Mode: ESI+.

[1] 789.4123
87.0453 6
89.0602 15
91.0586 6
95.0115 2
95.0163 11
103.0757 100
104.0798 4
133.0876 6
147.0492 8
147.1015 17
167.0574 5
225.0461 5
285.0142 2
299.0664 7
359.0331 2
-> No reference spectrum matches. No confident formula. Fragments with one fitting formula: 89.0602 C4H9O2+, 87.0453 C4H7O2+. Eluted at 10.7 min.

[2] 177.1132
91.0547 28 C7H7+ (C2H6N4 lost)
95.0608 25 C5H7N2+ (C4H6N2 lost)
97.0765 7 C5H9N2+ (C4H4N2 lost)
102.9486 7
109.0765 11 C6H9N2+ (C3H4N2 lost)
110.0716 17 C5H8N3+ (C4H5N lost)
119.0493 100
120.0552 7
122.0716 8 C6H8N3+ (C3H5N lost)
132.9588 12
134.0730 10 C7H8N3+ (C2H5N lost)
135.0666 10 C6H7N4+ (C3H6 lost)
135.0806 9
136.0871 40 C7H10N3+ (C2H3N lost)
137.0822 55 C6H9N4+ (C3H4 lost)
137.9659 6
138.1024 7 C7H12N3+ (C2HN lost)
141.9589 14
153.9373 8
155.9746 57
161.0842 10 C8H9N4+ (CH4 lost)
177.1135 37 C9H13N4+ (precursor)
-> Best ion formula, uncertain: C9H13N4+. Eluted at 10.9 min.

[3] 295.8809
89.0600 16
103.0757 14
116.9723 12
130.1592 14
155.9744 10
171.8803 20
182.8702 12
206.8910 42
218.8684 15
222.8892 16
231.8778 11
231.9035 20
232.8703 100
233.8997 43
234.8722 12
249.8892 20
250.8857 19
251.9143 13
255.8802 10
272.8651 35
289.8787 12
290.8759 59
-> Likely metal adduct ion. Eluted at 10.9 min.

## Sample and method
Sample origin: Homo sapiens
Mass spectrometer: Q Exactive
Preparation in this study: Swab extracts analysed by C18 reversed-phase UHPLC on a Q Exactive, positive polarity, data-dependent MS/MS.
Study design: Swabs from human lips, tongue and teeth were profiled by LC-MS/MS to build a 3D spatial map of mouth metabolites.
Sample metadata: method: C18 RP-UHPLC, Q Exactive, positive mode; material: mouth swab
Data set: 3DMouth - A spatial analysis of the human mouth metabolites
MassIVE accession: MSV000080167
